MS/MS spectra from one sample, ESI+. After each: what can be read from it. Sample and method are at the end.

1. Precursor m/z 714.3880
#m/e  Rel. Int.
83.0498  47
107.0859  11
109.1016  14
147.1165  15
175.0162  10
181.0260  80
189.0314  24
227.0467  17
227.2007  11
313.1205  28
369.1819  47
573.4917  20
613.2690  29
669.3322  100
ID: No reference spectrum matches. Formula: undetermined. Mass differences fit C2H7N to 669.3322. Small ions: 109.1016 C8H13+, 107.0859 C8H11+, 83.0498 C5H7O+. Retention time: 13.7 min.

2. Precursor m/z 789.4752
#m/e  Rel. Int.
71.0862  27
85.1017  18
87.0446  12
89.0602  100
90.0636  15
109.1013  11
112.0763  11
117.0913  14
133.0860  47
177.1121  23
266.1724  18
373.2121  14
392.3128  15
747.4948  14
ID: Ion formula probably C42H70NaO12+. This ion alone may not settle the call. Retention time: 13.7 min.
Annotated peaks: 71.0862: C5H11+; 85.1017: C6H13+; 87.0446: C4H7O2+; 109.1013: C8H13+; 117.0913: C6H13O2+

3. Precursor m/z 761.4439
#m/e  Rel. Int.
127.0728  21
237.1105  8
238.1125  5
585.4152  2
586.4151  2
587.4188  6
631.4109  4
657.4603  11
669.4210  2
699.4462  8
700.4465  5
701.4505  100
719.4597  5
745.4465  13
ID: C40H66NaO12+; most likely C40H66O12 as [M+Na]+. No structure assigned. This ion alone may not settle the call. Retention time: 13.7 min.
Annotated peaks: 127.0728: C5H12NaO2+; 237.1105: C11H18NaO4+; 587.4188: C32H59O9+ loss of C8H7NaO3; 657.4603: C36H65O10+ loss of C4HNaO2; 699.4462: C39H64NaO9+ loss of CH2O3; 701.4505: C37H65O12+ loss of C3HNa

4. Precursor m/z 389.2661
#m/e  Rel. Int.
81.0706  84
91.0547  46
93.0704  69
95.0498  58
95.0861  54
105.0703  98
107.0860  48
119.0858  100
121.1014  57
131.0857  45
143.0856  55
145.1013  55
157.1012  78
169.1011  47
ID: Ion formula probably C22H38NaO4+. This ion alone may not settle the call. Retention time: 13.7 min.
Annotated peaks: 81.0706: C6H9+; 91.0547: C7H7+; 93.0704: C7H9+; 95.0498: C6H7O+; 95.0861: C7H11+; 105.0703: C8H9+; 107.0860: C8H11+; 119.0858: C9H11+; 121.1014: C9H13+; 131.0857: C10H11+; 143.0856: C11H11+; 145.1013: C11H13+; 157.1012: C12H13+; 169.1011: C13H13+

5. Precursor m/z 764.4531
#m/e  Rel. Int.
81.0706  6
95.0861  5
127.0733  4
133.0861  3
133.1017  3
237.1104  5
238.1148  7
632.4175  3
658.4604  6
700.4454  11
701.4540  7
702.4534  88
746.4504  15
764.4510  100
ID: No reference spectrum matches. Formula: undetermined. Small ions: 95.0861 C7H11+, 81.0706 C6H9+. Retention time: 13.8 min.

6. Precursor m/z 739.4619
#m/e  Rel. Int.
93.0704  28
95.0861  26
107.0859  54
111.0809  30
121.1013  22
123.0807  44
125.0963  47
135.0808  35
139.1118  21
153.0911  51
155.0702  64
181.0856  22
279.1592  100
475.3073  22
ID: C40H67O12+; most likely C40H66O12 as [M+H]+. No structure assigned. Retention time: 13.8 min.
Annotated peaks: 93.0704: C7H9+; 95.0861: C7H11+; 107.0859: C8H11+; 111.0809: C7H11O+; 121.1013: C9H13+; 123.0807: C8H11O+; 125.0963: C8H13O+; 135.0808: C9H11O+; 139.1118: C9H15O+; 153.0911: C9H13O2+; 155.0702: C8H11O3+; 181.0856: C10H13O3+; 279.1592: C16H23O4+; 475.3073: C28H43O6+

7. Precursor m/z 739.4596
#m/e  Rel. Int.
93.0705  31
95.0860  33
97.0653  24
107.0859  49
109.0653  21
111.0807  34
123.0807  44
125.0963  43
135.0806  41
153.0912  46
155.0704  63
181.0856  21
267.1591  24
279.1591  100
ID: C40H67O12+; most likely C40H66O12 as [M+H]+. No structure assigned. Retention time: 13.8 min.
Annotated peaks: 93.0705: C7H9+; 95.0860: C7H11+; 97.0653: C6H9O+; 107.0859: C8H11+; 109.0653: C7H9O+; 111.0807: C7H11O+; 123.0807: C8H11O+; 125.0963: C8H13O+; 135.0806: C9H11O+; 153.0912: C9H13O2+; 155.0704: C8H11O3+; 181.0856: C10H13O3+; 267.1591: C15H23O4+; 279.1591: C16H23O4+

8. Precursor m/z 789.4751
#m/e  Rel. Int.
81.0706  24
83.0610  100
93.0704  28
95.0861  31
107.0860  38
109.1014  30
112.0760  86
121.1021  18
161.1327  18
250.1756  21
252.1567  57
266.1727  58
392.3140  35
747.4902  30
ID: Ion formula probably C42H70NaO12+. Class: Prenol lipids. Retention time: 13.8 min.
Annotated peaks: 81.0706: C6H9+; 93.0704: C7H9+; 95.0861: C7H11+; 107.0860: C8H11+; 109.1014: C8H13+; 121.1021: C9H13+; 161.1327: C12H17+

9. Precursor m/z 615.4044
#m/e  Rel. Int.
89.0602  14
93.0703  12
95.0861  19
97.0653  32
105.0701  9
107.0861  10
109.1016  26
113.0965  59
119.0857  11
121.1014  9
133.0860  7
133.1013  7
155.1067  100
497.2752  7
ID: C40H55O5+; most likely C40H54O5 as [M+H]+. No structure assigned. Retention time: 13.8 min.
Annotated peaks: 93.0703: C7H9+; 95.0861: C7H11+; 97.0653: C6H9O+; 105.0701: C8H9+; 107.0861: C8H11+; 109.1016: C8H13+; 113.0965: C7H13O+; 119.0857: C9H11+; 121.1014: C9H13+; 133.1013: C10H13+; 155.1067: C9H15O2+

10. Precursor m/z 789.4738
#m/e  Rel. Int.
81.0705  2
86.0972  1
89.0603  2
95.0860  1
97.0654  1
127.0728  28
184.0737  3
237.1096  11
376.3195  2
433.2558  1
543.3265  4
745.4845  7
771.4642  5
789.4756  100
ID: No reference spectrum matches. Formula: undetermined. Mass differences fit H2O to 771.4642, CO2 to 745.4845. Small ions: 89.0603 C4H9O2+, 81.0705 C6H9+. Retention time: 13.8 min.

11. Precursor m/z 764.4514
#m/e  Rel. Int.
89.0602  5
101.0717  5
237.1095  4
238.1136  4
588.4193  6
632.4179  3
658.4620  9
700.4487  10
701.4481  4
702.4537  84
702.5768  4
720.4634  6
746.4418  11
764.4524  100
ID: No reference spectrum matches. Formula: undetermined. Mass differences fit H2O to 746.4418. Small ions: 101.0717 C4H9N2O+, 89.0602 C4H9O2+. Retention time: 13.8 min.

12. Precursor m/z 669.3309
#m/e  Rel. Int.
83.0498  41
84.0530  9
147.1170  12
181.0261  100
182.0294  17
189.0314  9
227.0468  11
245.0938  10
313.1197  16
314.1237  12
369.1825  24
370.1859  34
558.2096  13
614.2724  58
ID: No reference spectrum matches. Formula: undetermined. Small ions: 147.1170 C11H15+, 83.0498 C5H7O+. Retention time: 13.9 min.

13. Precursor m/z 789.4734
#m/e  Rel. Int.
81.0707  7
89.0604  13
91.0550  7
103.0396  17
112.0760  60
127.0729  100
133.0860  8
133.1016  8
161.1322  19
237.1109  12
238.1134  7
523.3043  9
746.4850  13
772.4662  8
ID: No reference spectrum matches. Formula: undetermined. Small ions: 133.1016 C10H13+, 133.0860 C6H13O3+, 112.0760 C6H10NO+, 103.0396 C4H7O3+, 91.0550 C7H7+, 89.0604 C4H9O2+. Retention time: 13.9 min.

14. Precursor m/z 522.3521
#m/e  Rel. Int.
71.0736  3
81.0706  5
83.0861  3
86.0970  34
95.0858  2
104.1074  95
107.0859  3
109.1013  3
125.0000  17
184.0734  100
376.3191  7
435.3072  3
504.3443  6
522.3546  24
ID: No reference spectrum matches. Formula: undetermined. Small ions: 104.1074 C5H14NO+, 86.0970 C5H12N+. Often a marker: 104.1074 (choline); isomers are possible. Retention time: 13.9 min.

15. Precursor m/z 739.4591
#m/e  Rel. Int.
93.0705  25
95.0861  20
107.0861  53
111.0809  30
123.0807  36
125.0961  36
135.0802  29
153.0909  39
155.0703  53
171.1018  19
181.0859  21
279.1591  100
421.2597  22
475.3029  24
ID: C40H67O12+; most likely C40H66O12 as [M+H]+. No structure assigned. Retention time: 14.0 min.
Annotated peaks: 93.0705: C7H9+; 95.0861: C7H11+; 107.0861: C8H11+; 111.0809: C7H11O+; 123.0807: C8H11O+; 125.0961: C8H13O+; 135.0802: C9H11O+; 153.0909: C9H13O2+; 155.0703: C8H11O3+; 171.1018: C9H15O3+; 181.0859: C10H13O3+; 279.1591: C16H23O4+; 421.2597: C24H37O6+

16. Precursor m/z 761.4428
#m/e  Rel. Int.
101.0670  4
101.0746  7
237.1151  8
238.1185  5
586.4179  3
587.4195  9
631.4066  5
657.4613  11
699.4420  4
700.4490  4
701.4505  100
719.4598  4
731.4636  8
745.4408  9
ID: C40H66NaO12+; most likely C40H66O12 as [M+Na]+. No structure assigned. This ion alone may not settle the call. Retention time: 14.0 min.
Annotated peaks: 631.4066: C33H59O11+ loss of C7H7NaO; 701.4505: C37H65O12+ loss of C3HNa

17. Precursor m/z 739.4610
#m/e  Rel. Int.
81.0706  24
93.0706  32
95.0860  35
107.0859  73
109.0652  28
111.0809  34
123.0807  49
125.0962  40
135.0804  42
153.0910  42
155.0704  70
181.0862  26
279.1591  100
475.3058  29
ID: C40H67O12+; most likely C40H66O12 as [M+H]+. No structure assigned. Retention time: 14.0 min.
Annotated peaks: 81.0706: C6H9+; 93.0706: C7H9+; 95.0860: C7H11+; 107.0859: C8H11+; 109.0652: C7H9O+; 111.0809: C7H11O+; 123.0807: C8H11O+; 125.0962: C8H13O+; 135.0804: C9H11O+; 153.0910: C9H13O2+; 155.0704: C8H11O3+; 181.0862: C10H13O3+; 279.1591: C16H23O4+; 475.3058: C28H43O6+

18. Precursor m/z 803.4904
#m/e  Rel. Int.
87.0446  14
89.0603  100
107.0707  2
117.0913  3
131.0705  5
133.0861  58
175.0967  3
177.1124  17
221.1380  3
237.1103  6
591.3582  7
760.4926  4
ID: C43H72NaO12+; most likely C43H72O12 as [M+Na]+. No structure assigned. This ion alone may not settle the call. Retention time: 14.0 min.
Annotated peaks: 87.0446: C4H7O2+; 131.0705: C6H11O3+; 237.1103: C11H18NaO4+

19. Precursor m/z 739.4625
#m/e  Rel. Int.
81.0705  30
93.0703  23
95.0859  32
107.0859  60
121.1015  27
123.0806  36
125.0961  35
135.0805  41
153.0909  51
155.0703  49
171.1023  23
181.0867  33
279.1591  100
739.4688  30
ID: C40H67O12+; most likely C40H66O12 as [M+H]+. No structure assigned. Retention time: 14.0 min.
Annotated peaks: 81.0705: C6H9+; 93.0703: C7H9+; 95.0859: C7H11+; 107.0859: C8H11+; 121.1015: C9H13+; 123.0806: C8H11O+; 125.0961: C8H13O+; 135.0805: C9H11O+; 153.0909: C9H13O2+; 155.0703: C8H11O3+; 171.1023: C9H15O3+; 181.0867: C10H13O3+; 279.1591: C16H23O4+; 739.4688: C40H67O12+ (precursor)

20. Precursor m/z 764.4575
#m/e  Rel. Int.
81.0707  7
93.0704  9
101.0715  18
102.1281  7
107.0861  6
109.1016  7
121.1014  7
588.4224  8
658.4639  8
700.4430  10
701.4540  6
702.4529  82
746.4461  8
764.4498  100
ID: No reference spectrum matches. Formula: undetermined. Mass differences fit CH2O2 + H2O to 700.4430. Small ions: 121.1014 C9H13+, 109.1016 C8H13+, 107.0861 C8H11+, 102.1281 C6H16N+, 101.0715 C4H9N2O+, 93.0704 C7H9+. Retention time: 14.0 min.

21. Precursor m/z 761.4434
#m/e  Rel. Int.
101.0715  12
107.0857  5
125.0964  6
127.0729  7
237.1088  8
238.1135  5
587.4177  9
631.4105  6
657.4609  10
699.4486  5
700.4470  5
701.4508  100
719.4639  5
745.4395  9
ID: C40H66NaO12+; most likely C40H66O12 as [M+Na]+. No structure assigned. This ion alone may not settle the call. Retention time: 14.1 min.
Annotated peaks: 107.0857: C8H11+; 125.0964: C8H13O+; 127.0729: C5H12NaO2+; 587.4177: C32H59O9+ loss of C8H7NaO3; 657.4609: C36H65O10+ loss of C4HNaO2; 701.4508: C37H65O12+ loss of C3HNa

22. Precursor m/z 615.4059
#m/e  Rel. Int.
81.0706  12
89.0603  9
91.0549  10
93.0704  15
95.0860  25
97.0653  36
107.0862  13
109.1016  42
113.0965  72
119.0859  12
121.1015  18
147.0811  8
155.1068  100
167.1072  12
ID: C40H55O5+; most likely C40H54O5 as [M+H]+. No structure assigned. Retention time: 14.1 min.
Annotated peaks: 81.0706: C6H9+; 91.0549: C7H7+; 93.0704: C7H9+; 95.0860: C7H11+; 97.0653: C6H9O+; 107.0862: C8H11+; 109.1016: C8H13+; 113.0965: C7H13O+; 119.0859: C9H11+; 121.1015: C9H13+; 147.0811: C10H11O+; 155.1068: C9H15O2+; 167.1072: C10H15O2+

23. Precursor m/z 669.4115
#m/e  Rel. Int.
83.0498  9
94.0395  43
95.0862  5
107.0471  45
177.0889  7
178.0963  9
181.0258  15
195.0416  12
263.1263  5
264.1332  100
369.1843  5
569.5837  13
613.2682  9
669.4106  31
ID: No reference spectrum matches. Formula: undetermined. Small ions: 95.0862 C7H11+, 83.0498 C5H7O+. Retention time: 14.1 min.

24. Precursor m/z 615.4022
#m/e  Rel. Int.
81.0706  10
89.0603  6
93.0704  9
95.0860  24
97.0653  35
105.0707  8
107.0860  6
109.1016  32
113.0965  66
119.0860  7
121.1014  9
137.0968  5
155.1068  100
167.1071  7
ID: C40H55O5+; most likely C40H54O5 as [M+H]+. No structure assigned. Retention time: 14.1 min.
Annotated peaks: 81.0706: C6H9+; 93.0704: C7H9+; 95.0860: C7H11+; 97.0653: C6H9O+; 105.0707: C8H9+; 107.0860: C8H11+; 109.1016: C8H13+; 113.0965: C7H13O+; 119.0860: C9H11+; 121.1014: C9H13+; 137.0968: C9H13O+; 155.1068: C9H15O2+; 167.1071: C10H15O2+

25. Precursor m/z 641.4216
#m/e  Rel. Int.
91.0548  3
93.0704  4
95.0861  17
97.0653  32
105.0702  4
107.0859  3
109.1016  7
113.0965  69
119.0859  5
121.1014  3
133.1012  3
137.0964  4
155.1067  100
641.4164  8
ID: Ion formula probably C42H57O5+. Retention time: 14.1 min.
Annotated peaks: 93.0704: C7H9+; 95.0861: C7H11+; 97.0653: C6H9O+; 109.1016: C8H13+; 113.0965: C7H13O+; 119.0859: C9H11+; 137.0964: C9H13O+; 155.1067: C9H15O2+; 641.4164: C42H57O5+ (precursor)
Structure candidates for C42H56O5 [M+H]+, most likely first: Crassostreaxanthin A acetate, CC(=O)CC1CC(C)C(C)(CC(=O)C(C)=CC=CC(C)=CC=CC=C(C)C=CC=C(C)C#CC2=C(C)CC(OC(C)=O)CC2(C)C)O1, p=38%; none of these, p=62%

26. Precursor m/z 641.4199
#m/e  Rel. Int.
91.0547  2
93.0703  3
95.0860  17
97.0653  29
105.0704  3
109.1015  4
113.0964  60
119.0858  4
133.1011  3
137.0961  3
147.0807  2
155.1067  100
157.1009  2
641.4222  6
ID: Ion formula probably C42H57O5+. Retention time: 14.2 min.
Annotated peaks: 95.0860: C7H11+; 97.0653: C6H9O+; 109.1015: C8H13+; 113.0964: C7H13O+; 119.0858: C9H11+; 155.1067: C9H15O2+; 641.4222: C42H57O5+ (precursor)
Structure candidates for C42H56O5 [M+H]+, most likely first: Crassostreaxanthin A acetate, CC(=O)CC1CC(C)C(C)(CC(=O)C(C)=CC=CC(C)=CC=CC=C(C)C=CC=C(C)C#CC2=C(C)CC(OC(C)=O)CC2(C)C)O1, p=38%; none of these, p=62%

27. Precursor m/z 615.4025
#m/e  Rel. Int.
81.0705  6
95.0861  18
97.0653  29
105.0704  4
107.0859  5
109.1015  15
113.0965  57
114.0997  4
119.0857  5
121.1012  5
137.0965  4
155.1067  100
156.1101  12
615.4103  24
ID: Ion formula probably C40H55O5+. Retention time: 14.2 min.
Annotated peaks: 81.0705: C6H9+; 95.0861: C7H11+; 97.0653: C6H9O+; 107.0859: C8H11+; 109.1015: C8H13+; 113.0965: C7H13O+; 119.0857: C9H11+; 121.1012: C9H13+; 155.1067: C9H15O2+; 615.4103: C40H55O5+ (precursor)

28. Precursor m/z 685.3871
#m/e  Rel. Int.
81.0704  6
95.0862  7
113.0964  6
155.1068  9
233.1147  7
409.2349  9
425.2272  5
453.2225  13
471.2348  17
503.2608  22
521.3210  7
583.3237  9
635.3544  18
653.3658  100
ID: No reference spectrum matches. Formula: undetermined. Small ions: 155.1068 C9H15O2+, 113.0964 C7H13O+, 95.0862 C7H11+, 81.0704 C6H9+. Retention time: 14.2 min.

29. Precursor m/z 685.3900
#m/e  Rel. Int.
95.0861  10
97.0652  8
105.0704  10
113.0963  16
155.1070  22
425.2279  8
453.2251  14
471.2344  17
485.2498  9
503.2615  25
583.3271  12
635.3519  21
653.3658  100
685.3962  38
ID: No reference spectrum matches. Formula: undetermined. Mass differences fit CH4O to 653.3658. Small ions: 155.1070 C9H15O2+, 113.0963 C7H13O+, 105.0704 C8H9+, 97.0652 C6H9O+, 95.0861 C7H11+. Retention time: 14.2 min.

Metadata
Species named by the depositors: Streptomyces
Mass spectrometer: Q Exactive
Extract: methanol
Project: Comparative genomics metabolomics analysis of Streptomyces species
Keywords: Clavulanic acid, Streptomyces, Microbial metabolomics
